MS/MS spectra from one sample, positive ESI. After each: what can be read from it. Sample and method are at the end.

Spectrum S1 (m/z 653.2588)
174.0722   6.1, 209.1207   5.1, 226.1304   5.9, 475.2182   5.4, 479.2149   21.1
480.1962   4.6 "C34H26NO2+", 492.2480   4.9, 493.2362   8.5, 494.2333   16.9 "C32H32NO4+", 495.2353   16.1
517.2250   25.9, 518.2333   10.3 "C34H32NO4+", 521.2402   4.6, 535.2385   25.4, 536.2424   9.1
550.2615   5.3 "C35H36NO5+", 551.2291   4.7 "C32H31N4O5+", 552.2459   5.3, 553.2377   5.0 "C33H33N2O6+", 562.2170   8.9 "C30H32N3O8+"
564.2424   4.7 "C35H34NO6+", 566.2389   8.6, 577.1898   6.0, 579.1577   8.2, 579.2276   100.0 "C33H31N4O6+"
580.2258   22.6, 581.2347   11.3, 593.2383   9.6 "C34H33N4O6+", 594.2444   28.1, 595.2395   12.2 "C35H35N2O7+"
607.2665   7.4, 621.2296   54.2 "C35H33N4O7+", 622.2320   16.9, 637.2421   4.7, 638.2416   6.1
651.4023   4.9
Call: Ion formula probably C36H37N4O8+. Another ion of the same compound would help confirm this. Estimated probability 0.69. RT = 7.2 min

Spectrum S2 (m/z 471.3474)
95.0876   14.2, 105.0572   22.4, 105.0714   24.0, 107.0820   12.5, 108.0919   11.7
119.0869   31.3, 121.1023   23.7 "C9H13+", 123.1172   17.9 "C9H15+", 133.1024   52.1 "C10H13+", 135.1164   47.7 "C10H15+"
147.1170   22.3 "C11H15+", 149.1344   22.5, 151.9934   11.5, 161.1348   25.8, 163.1492   17.0 "C12H19+"
175.1485   96.1 "C13H19+", 176.1507   29.6, 177.1639   84.3 "C13H21+", 187.1463   13.1, 188.1457   17.1
189.1635   100.0 "C14H21+", 190.1667   14.3, 191.1774   20.1, 203.1833   16.1, 204.1844   14.6
207.1755   11.9 "C14H23O+", 215.1781   26.3 "C16H23+", 218.0895   11.3, 227.1784   15.9 "C17H23+", 233.1889   17.8 "C16H25O+"
235.1666   11.8, 260.2141   11.2, 285.2207   11.7 "C20H29O+", 335.2757   12.7 "C25H35+", 407.3249   19.5
425.3367   32.6
Call: Ion C30H47O4+, likely [M+H]+ of C30H46O4; structure open. Estimated probability 0.80. RT = 6.7 min

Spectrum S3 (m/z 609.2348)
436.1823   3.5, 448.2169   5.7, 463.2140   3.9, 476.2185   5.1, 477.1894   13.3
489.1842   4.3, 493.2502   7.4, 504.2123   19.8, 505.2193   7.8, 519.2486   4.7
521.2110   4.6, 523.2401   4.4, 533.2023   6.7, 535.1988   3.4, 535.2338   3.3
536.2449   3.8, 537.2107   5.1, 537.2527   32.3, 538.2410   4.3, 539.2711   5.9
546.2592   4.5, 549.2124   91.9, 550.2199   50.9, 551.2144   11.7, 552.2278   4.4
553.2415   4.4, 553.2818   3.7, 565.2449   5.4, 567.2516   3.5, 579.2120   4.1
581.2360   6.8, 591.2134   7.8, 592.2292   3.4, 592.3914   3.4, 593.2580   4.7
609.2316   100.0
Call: Neutral losses: C2H4O2 to 549.2124, C5H8O4 to 477.1894. No confident formula. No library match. RT = 6.7 min

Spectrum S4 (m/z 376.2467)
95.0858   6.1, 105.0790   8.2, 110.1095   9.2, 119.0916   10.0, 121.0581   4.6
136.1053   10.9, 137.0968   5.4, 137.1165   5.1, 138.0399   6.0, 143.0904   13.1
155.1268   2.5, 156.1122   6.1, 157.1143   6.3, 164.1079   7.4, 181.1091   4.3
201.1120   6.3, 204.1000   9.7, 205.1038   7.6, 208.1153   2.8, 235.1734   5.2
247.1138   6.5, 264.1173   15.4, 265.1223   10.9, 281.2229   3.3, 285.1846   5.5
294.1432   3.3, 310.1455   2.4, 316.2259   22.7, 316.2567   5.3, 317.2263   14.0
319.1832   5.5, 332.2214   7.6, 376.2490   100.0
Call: Ion formula probably C20H35NNaO4+. A better scan would help confirm this. RT = 6.9 min

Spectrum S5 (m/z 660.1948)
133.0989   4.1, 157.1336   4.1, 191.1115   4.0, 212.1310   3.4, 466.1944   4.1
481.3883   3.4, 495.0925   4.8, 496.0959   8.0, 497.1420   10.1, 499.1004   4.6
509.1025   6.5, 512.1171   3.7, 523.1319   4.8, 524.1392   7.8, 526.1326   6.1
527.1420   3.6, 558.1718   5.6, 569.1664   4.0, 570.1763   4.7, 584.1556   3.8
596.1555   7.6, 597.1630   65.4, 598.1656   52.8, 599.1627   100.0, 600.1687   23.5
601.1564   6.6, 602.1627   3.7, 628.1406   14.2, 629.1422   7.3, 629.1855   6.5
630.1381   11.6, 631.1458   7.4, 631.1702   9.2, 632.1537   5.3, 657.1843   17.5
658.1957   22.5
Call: Tentative formulas, best first: C31H34NO15+ (score 0.12, explains 78%). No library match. RT = 6.7 min

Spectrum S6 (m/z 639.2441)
108.0564   15.5 "C5H6N3+", 181.0492   20.5, 221.1872   13.7, 250.1600   13.7 "C18H20N+", 394.2147   15.5
480.2079   13.8 "C33H26N3O+", 483.2993   14.5, 514.1573   14.7 "C28H24N3O7+", 517.2225   25.7, 520.2054   20.8 "C28H30N3O7+"
523.2618   16.3 "C33H35N2O4+", 532.2108   19.3, 533.2084   18.2 "C33H29N2O5+", 535.2508   23.3, 536.2391   24.5
541.2716   18.4, 549.2649   25.1, 551.2432   14.0, 561.2144   44.1 "C33H29N4O5+", 562.2368   29.7 "C34H32N3O5+"
567.2662   14.6, 571.1920   18.8, 578.3093   17.4, 581.2291   15.3 "C34H33N2O7+", 589.2162   28.0
607.2269   22.5, 608.2670   27.5, 609.2646   17.1, 610.2421   18.3, 621.2352   100.0 "C35H33N4O7+"
622.2446   50.9, 623.2407   20.7, 624.2709   14.7, 637.2296   25.3, 637.2737   15.1
639.2454   99.2 "C35H35N4O8+ precursor"
Call: Ion formula probably C35H35N4O8+. Estimated probability 0.54. RT = 6.7 min

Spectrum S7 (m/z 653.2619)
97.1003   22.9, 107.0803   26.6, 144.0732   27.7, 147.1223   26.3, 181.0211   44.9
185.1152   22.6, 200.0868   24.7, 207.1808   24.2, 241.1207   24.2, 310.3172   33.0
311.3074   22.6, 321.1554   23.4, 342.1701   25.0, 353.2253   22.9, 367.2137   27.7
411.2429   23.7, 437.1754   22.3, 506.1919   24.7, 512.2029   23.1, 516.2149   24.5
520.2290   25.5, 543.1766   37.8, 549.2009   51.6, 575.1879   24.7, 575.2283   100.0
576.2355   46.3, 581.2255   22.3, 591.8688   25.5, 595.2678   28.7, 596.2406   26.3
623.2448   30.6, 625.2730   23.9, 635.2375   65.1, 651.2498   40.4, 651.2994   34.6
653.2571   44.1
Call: Low-mass fragments fit 107.0803 C3H11N2O2+, 97.1003 C7H13+. No confident formula. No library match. RT = 6.6 min

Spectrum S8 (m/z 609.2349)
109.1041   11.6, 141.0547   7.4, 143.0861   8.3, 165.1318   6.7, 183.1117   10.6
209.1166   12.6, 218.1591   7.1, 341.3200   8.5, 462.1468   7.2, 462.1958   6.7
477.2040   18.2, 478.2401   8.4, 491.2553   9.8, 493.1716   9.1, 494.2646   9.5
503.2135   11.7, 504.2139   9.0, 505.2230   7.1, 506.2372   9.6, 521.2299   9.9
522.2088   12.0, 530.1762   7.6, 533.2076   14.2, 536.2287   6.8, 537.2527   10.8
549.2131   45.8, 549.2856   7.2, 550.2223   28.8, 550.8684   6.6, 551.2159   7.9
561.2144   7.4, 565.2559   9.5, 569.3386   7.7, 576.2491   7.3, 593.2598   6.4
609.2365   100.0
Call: Neutral losses: C2H4O2 to 549.2131. Low-mass fragments fit 143.0861 C11H11+. No confident formula. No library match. RT = 6.7 min

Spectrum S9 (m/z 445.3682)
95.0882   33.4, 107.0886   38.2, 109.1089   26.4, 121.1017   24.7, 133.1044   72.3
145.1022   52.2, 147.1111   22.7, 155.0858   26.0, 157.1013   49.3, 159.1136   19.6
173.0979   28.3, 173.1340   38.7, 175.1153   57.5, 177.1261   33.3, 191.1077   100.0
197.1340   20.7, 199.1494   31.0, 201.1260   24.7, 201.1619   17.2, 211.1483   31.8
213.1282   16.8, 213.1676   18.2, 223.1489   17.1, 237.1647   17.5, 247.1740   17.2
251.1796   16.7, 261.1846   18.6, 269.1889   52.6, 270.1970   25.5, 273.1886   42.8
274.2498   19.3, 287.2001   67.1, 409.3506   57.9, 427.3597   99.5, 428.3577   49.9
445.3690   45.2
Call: The ion is C29H49O3+. RT = 6.6 min

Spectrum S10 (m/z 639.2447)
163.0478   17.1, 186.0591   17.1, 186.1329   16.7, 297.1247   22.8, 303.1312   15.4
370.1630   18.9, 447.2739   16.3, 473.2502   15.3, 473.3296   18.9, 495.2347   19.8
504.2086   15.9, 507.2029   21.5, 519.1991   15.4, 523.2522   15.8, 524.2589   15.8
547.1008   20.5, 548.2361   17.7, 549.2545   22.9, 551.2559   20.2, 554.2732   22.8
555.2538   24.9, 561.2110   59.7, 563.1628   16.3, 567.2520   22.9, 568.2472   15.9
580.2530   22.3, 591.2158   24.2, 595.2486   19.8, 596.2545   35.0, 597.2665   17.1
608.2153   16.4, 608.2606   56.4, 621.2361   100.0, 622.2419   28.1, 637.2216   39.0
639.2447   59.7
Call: The ion is C35H35N4O8+. A better scan would help confirm this. RT = 6.7 min

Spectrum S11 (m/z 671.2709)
194.0840   6.8, 209.1215   6.1, 286.1577   6.6 "C21H20N+", 317.1785   7.6 "C20H21N4+", 323.2106   7.2 "C21H27N2O+"
451.2191   13.7, 452.2336   6.4, 463.1712   11.1, 464.1848   6.9, 477.2300   7.2
479.2079   8.6, 489.1904   41.6, 490.2043   19.6, 491.2005   13.8 "C24H31N2O9+", 506.2031   12.6
507.2054   19.4, 511.2857   5.4, 520.2095   100.0, 521.2135   49.8, 522.2223   18.4 "C28H32N3O7+"
523.2038   17.6, 524.2071   5.9, 537.2154   8.7, 538.2166   31.0, 539.2133   12.5
540.2177   8.3, 600.2895   5.7, 603.2222   13.5 "C35H31N4O6+", 610.2635   6.8, 635.2510   32.6 "C36H35N4O7+"
636.2423   8.3, 651.2338   6.1, 653.2637   36.0 "C36H37N4O8+", 654.2556   12.8, 669.2646   7.2
671.2797   19.0
Call: Ion formula probably C36H39N4O9+. Estimated probability 0.72. RT = 7.1 min

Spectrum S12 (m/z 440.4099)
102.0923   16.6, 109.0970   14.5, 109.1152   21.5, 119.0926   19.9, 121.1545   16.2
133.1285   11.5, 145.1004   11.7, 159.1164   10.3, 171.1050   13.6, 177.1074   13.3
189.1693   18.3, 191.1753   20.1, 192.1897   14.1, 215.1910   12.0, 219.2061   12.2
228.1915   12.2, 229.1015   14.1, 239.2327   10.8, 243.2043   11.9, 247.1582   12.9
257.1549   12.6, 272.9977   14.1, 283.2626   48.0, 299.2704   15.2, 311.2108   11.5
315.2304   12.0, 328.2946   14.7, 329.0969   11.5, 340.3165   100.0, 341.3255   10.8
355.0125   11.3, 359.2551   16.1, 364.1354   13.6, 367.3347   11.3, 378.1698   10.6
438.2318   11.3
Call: The ion is C27H54NO3+. A better scan would help confirm this. Much of the strong signal is not assigned to this ion. RT = 6.8 min

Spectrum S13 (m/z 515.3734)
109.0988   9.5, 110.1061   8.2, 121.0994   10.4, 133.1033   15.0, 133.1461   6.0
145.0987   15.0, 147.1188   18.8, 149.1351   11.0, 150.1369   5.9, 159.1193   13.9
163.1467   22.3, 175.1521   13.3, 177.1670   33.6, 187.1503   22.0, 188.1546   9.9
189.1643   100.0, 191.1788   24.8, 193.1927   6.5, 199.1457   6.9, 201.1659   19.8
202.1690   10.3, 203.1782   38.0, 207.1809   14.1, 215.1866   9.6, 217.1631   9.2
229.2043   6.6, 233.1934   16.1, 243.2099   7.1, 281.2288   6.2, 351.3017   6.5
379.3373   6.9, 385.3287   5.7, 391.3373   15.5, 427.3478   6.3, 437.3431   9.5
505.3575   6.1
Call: The ion is C32H51O5+. Much of the strong signal is not assigned to this ion. RT = 7.2 min

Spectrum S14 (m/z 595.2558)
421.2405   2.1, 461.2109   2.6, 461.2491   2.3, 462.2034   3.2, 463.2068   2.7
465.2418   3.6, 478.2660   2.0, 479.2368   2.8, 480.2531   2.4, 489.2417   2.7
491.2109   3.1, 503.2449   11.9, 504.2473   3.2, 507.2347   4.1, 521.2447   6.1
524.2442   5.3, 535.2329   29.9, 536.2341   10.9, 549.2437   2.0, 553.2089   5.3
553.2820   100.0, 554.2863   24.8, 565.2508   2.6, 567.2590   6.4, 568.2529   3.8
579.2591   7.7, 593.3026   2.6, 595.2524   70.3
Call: Ion C34H35N4O6+, likely [M+H]+ of C34H34N4O6; structure open. Much of the strong signal is not assigned to this ion. RT = 7.0 min

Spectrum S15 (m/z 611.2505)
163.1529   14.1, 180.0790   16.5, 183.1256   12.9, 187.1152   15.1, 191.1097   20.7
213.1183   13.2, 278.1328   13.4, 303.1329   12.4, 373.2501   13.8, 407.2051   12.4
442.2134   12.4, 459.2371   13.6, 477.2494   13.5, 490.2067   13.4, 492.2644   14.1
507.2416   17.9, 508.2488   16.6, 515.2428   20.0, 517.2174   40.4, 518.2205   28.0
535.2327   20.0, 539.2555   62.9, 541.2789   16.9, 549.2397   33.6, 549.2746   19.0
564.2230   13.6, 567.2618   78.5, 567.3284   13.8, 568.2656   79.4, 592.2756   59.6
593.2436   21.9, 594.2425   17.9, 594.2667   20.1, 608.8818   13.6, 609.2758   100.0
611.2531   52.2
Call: Neutral losses: H2O to 593.2436, CO2 to 567.2618. No confident formula. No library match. RT = 6.6 min

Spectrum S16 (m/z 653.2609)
169.1071   10.7 "C7H13N4O+", 173.1010   10.2, 193.0850   15.3 "C11H13O3+", 209.1155   15.1, 225.1534   11.4
423.1850   20.6, 428.1755   10.5 "C29H22N3O+", 456.2020   11.8 "C25H30NO7+", 491.1825   10.5, 493.1815   13.3
493.2194   21.8, 494.2296   23.2, 502.1950   12.4, 507.2342   19.4, 535.2308   17.6
537.2463   13.4, 542.2213   15.9, 561.2215   16.3 "C31H33N2O8+", 565.2386   21.2, 566.2530   100.0
567.2628   39.2 "C33H35N4O5+", 568.2496   14.7, 575.2312   23.2 "C34H31N4O5+", 580.2620   12.5, 593.2372   46.6 "C34H33N4O6+"
594.2336   24.5, 594.2760   11.6, 594.4941   10.5, 595.2711   18.2, 619.4532   13.3
621.2382   35.1 "C35H33N4O7+", 622.2618   34.1, 623.2603   18.3, 624.2482   14.6, 635.2474   28.0 "C36H35N4O7+"
653.2635   48.2 "C36H37N4O8+ precursor"
Call: Ion formula probably C36H37N4O8+. Another ion of the same compound would help confirm this. Estimated probability 0.69. RT = 7.1 min

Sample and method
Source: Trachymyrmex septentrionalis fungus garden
Mass spectrometer: maXis
Latitude and longitude as deposited: 35.88 N, 78.76 W
Extract: dichloromethane-methanol 2:1
Material: fungus garden
Method: reverse phase C18, ESI positive, maXis Q-TOF
Study: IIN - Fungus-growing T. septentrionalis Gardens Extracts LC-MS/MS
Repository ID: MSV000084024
